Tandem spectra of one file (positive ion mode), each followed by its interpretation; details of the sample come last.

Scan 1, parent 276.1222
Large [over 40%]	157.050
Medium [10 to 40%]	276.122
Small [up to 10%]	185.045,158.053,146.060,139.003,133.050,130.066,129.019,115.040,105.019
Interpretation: Best ion formula, uncertain: C13H19NNaO4+. Observed at 528 s.
Peaks:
276.122 C13H19NNaO4+ precursor
130.066 C9H8N+

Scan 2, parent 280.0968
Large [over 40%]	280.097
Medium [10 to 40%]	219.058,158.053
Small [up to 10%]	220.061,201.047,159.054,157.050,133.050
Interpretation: Best ion formula, uncertain: C18H16OP+. What was isolated is the M+1 isotope of that ion. Observed at 529 s.

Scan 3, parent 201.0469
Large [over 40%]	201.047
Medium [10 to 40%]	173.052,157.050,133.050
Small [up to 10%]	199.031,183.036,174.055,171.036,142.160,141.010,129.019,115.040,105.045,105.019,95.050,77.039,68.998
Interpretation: Best ion formula, uncertain: C12H10OP+. A better scan would help confirm this. Observed at 538 s.

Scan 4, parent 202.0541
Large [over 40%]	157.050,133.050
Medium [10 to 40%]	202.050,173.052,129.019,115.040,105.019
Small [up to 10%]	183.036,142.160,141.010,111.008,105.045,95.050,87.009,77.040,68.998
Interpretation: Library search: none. No formula scored well. Small ions: 115.040 C5H7O3+. Observed at 539 s.

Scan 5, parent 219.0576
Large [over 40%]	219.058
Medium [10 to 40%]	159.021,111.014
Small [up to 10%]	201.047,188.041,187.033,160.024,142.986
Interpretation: Best ion formula, uncertain: C12H12O2P+. Observed at 540 s.

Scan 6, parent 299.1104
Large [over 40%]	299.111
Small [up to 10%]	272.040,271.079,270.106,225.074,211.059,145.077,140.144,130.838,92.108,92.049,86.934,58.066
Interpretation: Likely Triethyl citrate, CCOC(=O)CC(O)(CC(=O)OCC)C(=O)OCC (C12H20O7, [M+Na]+). A better scan would help confirm this. Observed at 547 s.
Peaks:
299.111 C12H20NaO7+ precursor
271.079 C10H16NaO7+ loss of C2H4
225.074 C9H14NaO5+ loss of C3H6O2
211.059 C8H12NaO5+ loss of C4H8O2
Structure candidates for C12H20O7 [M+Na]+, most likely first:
Triethyl citrate, CCOC(=O)CC(O)(CC(=O)OCC)C(=O)OCC: 0.88
other: 0.12

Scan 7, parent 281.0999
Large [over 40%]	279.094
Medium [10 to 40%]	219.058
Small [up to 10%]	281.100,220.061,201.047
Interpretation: Best ion formula, uncertain: C12H18NaO6+. Another ion of the same compound would help confirm this. Much of the strong signal is not assigned to this ion. Observed at 556 s.

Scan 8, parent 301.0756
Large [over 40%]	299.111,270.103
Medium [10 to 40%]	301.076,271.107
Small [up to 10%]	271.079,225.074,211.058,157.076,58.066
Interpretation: Best ion formula, uncertain: C18H15NaOP+. Another ion of the same compound would help confirm this. Observed at 571 s.

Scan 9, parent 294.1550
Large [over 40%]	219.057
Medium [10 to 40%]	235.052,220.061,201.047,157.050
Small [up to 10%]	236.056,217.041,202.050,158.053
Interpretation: The ion is C12H24NO7+. Much of the strong signal is not assigned to this ion. Observed at 573 s.

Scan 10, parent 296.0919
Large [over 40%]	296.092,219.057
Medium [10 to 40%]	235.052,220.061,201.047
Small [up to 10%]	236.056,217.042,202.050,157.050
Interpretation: Tentatively O=P(Oc1ccccc1)(c1ccccc1)c1ccccc1 (C18H15O2P, [M+H]+). What was isolated is the M+1 isotope of that ion. Observed at 573 s.

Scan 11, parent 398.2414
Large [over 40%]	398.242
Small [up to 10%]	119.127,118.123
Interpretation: Tentatively CC(C)(C)C(=O)Nc1cc(NC(=O)C(C)(C)C)cc(NC(=O)C(C)(C)C)c1 (C21H33N3O3, [M+Na]+). Another ion of the same compound would help confirm this. Observed at 575 s.
Peaks:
398.242 C21H33N3NaO3+ precursor
118.123 C6H16NO+

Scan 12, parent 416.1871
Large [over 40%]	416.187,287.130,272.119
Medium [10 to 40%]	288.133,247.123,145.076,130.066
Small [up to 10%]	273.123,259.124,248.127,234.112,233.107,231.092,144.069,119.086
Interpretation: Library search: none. No formula scored well. Small ions: 145.076 C9H9N2+, 130.066 C9H8N+. Observed at 579 s.

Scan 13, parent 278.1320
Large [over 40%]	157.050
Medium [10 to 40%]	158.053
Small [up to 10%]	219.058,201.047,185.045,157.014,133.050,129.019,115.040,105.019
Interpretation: Likely Triethyl citrate, CCOC(=O)CC(O)(CC(=O)OCC)C(=O)OCC (C12H20O7, [M+H]+). What was isolated is the M+1 isotope of that ion. Observed at 580 s.

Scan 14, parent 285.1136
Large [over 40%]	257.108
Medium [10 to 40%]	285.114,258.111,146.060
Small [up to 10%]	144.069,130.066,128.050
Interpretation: Best ion formula, uncertain: C18H13N4+. Observed at 581 s.

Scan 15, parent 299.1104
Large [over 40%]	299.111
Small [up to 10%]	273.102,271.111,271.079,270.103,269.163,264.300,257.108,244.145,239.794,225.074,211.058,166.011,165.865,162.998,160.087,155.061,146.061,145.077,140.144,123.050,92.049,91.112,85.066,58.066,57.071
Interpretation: Likely Triethyl citrate, CCOC(=O)CC(O)(CC(=O)OCC)C(=O)OCC (C12H20O7, [M+Na]+). Observed at 589 s.
Peaks:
299.111 C12H20NaO7+ precursor
271.079 C10H16NaO7+ loss of C2H4
225.074 C9H14NaO5+ loss of C3H6O2
211.058 C8H12NaO5+ loss of C4H8O2
85.066 C5H9O+
57.071 C4H9+
Structure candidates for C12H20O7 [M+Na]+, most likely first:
Triethyl citrate, CCOC(=O)CC(O)(CC(=O)OCC)C(=O)OCC: 0.75
other: 0.25

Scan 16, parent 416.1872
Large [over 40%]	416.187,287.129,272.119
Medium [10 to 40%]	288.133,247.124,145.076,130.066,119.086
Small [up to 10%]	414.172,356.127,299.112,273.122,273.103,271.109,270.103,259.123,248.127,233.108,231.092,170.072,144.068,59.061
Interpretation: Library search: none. No formula scored well. Small ions: 145.076 C9H9N2+, 130.066 C9H8N+, 119.086 C9H11+. Observed at 601 s.

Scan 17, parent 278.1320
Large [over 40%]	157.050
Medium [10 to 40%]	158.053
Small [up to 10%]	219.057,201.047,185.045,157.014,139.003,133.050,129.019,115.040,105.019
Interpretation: Likely Triethyl citrate, CCOC(=O)CC(O)(CC(=O)OCC)C(=O)OCC (C12H20O7, [M+H]+). What was isolated is the M+1 isotope of that ion. Observed at 607 s.

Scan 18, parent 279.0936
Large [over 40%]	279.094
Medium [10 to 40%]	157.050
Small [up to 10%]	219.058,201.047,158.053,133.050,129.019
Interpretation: Best ion formula, uncertain: C18H16OP+. Observed at 610 s.

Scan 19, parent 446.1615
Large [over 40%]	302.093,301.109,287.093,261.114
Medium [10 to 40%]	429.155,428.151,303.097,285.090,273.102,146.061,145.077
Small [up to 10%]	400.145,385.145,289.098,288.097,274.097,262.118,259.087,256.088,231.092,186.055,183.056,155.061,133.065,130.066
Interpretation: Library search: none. Formula candidates: C19H24N7O4S+ 0.29. Mass differences fit H2O to 428.151. Small ions: 145.077 C9H9N2+. Observed at 616 s.

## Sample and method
Source: Homo sapiens
MS platform: Q Exactive
Material: cultured cells
Dataset: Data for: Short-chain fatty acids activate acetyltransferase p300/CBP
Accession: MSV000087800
